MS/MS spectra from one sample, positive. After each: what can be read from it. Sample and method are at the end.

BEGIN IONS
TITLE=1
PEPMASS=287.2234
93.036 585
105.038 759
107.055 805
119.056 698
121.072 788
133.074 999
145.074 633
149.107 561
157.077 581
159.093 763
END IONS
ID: Small ions: 149.107 C9H13N2+. Elutes at 9.4 min.

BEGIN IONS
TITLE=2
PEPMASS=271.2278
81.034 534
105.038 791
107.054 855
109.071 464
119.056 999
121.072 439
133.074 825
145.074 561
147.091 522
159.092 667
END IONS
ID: No annotation. Elutes at 9.5 min.

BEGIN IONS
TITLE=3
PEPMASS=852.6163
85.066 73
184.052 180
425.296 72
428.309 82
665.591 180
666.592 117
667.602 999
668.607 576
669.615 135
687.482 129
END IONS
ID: Ion formula probably C48H87NO9P+. Estimated probability 0.52. Elutes at 9.5 min.
Peaks:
  666.592 = C45H78O3+•
  667.602 = C45H79O3+

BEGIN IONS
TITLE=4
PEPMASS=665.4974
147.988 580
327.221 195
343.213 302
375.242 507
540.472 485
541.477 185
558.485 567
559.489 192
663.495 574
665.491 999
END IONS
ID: Not annotated. Elutes at 9.5 min.

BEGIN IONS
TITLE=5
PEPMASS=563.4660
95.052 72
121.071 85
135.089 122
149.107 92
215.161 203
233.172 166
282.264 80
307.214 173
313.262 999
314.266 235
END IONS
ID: Tentative formulas, best first: C30H63N2O7+ (41% of fragment height). Elutes at 9.6 min.

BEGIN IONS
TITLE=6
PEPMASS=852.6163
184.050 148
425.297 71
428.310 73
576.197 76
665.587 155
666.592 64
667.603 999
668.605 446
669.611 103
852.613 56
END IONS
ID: Ion formula probably C48H87NO9P+. Estimated probability 0.52. Elutes at 9.6 min.
Peaks:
  667.603 = C45H79O3+
  852.613 = C48H87NO9P+ (precursor)

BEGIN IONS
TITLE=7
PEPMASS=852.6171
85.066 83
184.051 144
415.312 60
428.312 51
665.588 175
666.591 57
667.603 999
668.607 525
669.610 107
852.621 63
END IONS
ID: Ion formula probably C48H87NO9P+. Estimated probability 0.52. Elutes at 9.7 min.
Peaks:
  665.588 = C45H77O3+
  667.603 = C45H79O3+
  852.621 = C48H87NO9P+ (precursor)

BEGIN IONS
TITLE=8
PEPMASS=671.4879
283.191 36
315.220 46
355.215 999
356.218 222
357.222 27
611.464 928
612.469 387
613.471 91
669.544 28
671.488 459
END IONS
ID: Ion formula probably C39H68NaO7+. Elutes at 10.0 min.

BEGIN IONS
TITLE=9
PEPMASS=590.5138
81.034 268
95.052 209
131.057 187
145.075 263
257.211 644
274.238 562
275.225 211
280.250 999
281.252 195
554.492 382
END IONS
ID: Mass differences fit 2 H2O to 554.492. Elutes at 10.0 min.

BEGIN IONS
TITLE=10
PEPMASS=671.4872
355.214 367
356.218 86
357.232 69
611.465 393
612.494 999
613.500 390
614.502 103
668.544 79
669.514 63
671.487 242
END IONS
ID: The ion is C39H68NaO7+. Elutes at 10.1 min.

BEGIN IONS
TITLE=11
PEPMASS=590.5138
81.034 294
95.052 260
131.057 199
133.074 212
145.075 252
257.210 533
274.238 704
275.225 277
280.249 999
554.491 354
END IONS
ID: Mass differences fit 2 H2O to 554.491. Elutes at 10.1 min.

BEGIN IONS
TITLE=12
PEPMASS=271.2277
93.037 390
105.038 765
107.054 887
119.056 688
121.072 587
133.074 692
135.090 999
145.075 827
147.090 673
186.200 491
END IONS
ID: Not annotated. Elutes at 10.1 min.

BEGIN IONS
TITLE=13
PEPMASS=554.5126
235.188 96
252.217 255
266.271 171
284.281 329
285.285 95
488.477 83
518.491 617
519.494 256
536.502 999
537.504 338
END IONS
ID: Mass differences fit H2O to 536.502, 2 H2O to 518.491. Elutes at 10.2 min.

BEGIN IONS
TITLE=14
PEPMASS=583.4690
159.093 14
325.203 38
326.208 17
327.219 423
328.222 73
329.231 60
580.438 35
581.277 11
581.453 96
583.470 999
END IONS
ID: Tentative formulas, best first: C33H63N2O6+ (30% of fragment height). Elutes at 10.3 min.

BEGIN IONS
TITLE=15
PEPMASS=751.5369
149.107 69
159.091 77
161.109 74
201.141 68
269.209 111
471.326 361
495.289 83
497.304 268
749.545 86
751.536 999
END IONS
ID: Small ions: 149.107 C9H13N2+. Elutes at 10.3 min.

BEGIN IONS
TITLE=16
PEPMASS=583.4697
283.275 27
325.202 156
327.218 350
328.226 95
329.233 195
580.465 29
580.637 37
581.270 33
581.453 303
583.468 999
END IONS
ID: Tentative formulas, best first: C33H63N2O6+ (53% of fragment height). Elutes at 10.4 min.

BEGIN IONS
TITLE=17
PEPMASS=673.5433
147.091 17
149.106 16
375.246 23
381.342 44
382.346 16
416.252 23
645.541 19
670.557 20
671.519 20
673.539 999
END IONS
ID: Ion formula probably C42H73O6+. A better scan would help confirm this. Elutes at 10.5 min.

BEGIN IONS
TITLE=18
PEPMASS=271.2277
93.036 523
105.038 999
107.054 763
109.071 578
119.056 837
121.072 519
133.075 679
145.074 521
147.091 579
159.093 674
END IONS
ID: Not annotated. Elutes at 10.5 min.

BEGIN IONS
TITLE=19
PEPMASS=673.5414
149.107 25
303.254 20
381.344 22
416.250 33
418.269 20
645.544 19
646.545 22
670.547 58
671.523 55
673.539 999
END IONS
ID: Ion formula probably C42H73O6+. A better scan would help confirm this. Elutes at 10.5 min.

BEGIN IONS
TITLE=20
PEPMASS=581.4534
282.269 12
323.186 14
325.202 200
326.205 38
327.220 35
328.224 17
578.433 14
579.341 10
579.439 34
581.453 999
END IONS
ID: Tentative formulas, best first: C33H61N2O6+ (44% of fragment height). Elutes at 10.5 min.

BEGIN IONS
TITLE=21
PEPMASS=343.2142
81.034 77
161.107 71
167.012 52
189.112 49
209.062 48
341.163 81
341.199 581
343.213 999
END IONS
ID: Small ions: 81.034 C5H5O+. Elutes at 10.6 min.

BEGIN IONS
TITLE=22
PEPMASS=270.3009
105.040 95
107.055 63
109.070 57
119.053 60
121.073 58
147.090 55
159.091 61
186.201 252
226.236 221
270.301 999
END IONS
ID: No annotation. Elutes at 10.8 min.

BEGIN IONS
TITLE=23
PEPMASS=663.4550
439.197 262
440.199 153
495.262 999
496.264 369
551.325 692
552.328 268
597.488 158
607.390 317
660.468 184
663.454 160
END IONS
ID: The ion is C42H64O4P+. A better scan would help confirm this. Elutes at 11.1 min.

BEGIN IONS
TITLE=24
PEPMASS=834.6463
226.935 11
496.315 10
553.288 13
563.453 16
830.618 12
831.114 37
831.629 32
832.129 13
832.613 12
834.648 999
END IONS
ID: Ion formula probably C47H89NNaO9+. Another ion of the same compound would help confirm this. Elutes at 11.2 min.

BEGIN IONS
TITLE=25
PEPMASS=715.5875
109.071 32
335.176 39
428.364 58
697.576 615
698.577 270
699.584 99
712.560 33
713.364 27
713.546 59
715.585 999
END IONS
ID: Ion formula probably C45H79O6+. A better scan would help confirm this. Estimated probability 0.86. Elutes at 11.5 min.
Peaks:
  697.576 = C45H77O5+
  715.585 = C45H79O6+ (precursor)

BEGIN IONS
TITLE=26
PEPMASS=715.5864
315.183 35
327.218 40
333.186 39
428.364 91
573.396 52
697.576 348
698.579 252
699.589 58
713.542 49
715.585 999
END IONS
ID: Ion formula probably C45H79O6+. A better scan would help confirm this. Estimated probability 0.85. Elutes at 11.5 min.
Peaks:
  327.218 = C18H31O5+
  333.186 = C23H25O2+
  428.364 = C29H48O2+•
  697.576 = C45H77O5+
  715.585 = C45H79O6+ (precursor)

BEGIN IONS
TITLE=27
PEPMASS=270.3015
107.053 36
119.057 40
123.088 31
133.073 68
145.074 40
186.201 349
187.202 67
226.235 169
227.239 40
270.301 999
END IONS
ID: No confident match or formula. Elutes at 11.8 min.

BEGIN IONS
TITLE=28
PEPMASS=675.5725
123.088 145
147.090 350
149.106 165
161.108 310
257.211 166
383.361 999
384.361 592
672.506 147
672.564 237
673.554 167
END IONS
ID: Unknown. Elutes at 11.9 min.

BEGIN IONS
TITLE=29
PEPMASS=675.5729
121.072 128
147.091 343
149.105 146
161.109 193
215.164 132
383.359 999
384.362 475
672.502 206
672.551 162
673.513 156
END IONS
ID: No confident match or formula. Elutes at 11.9 min.

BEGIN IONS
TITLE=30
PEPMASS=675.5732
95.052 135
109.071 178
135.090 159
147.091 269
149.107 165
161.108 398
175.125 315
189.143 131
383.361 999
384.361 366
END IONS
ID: No confident match or formula. Elutes at 12.0 min.

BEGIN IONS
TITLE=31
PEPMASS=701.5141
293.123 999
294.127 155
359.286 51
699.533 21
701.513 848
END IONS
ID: Tentative formulas, best first: C38H73N2O7S+ (88% of fragment height). Elutes at 12.0 min.

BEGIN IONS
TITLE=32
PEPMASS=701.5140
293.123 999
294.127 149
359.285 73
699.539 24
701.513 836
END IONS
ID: Tentative formulas, best first: C38H73N2O7S+ (93% of fragment height). Elutes at 12.1 min.

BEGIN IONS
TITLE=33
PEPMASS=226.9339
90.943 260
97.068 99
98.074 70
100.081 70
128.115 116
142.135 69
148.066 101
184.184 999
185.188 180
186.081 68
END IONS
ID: Reads as inorganic or metal-containing ion. A better scan would help confirm this. Estimated probability 0.78. Elutes at 12.2 min.

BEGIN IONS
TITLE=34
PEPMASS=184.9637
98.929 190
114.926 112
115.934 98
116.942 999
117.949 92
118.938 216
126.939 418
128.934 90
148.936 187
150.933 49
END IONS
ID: Reads as inorganic or metal-containing ion. Estimated probability 0.80. Elutes at 12.3 min.

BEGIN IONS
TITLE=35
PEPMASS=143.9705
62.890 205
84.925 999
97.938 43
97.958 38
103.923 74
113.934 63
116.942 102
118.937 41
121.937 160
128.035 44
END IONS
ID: Reads as inorganic or metal-containing ion. Estimated probability 0.80. Elutes at 12.3 min.

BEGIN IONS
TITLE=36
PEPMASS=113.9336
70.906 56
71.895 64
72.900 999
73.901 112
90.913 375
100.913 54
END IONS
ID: Reads as inorganic or metal-containing ion. Estimated probability 0.80. Elutes at 12.5 min.

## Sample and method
Organism or sample type: Sarcophyton trocheliophorum
Acquired on: maXis
Sample: material: soft coral crude extract; method: C18 reverse phase, ESI positive, maXis; setting: West Channel; extract: dichloromethane-methanol (1:1); latitude and longitude as deposited: 7.54 N, 134.47 E
Project: Sarcophyton coral samples from Palau
MassIVE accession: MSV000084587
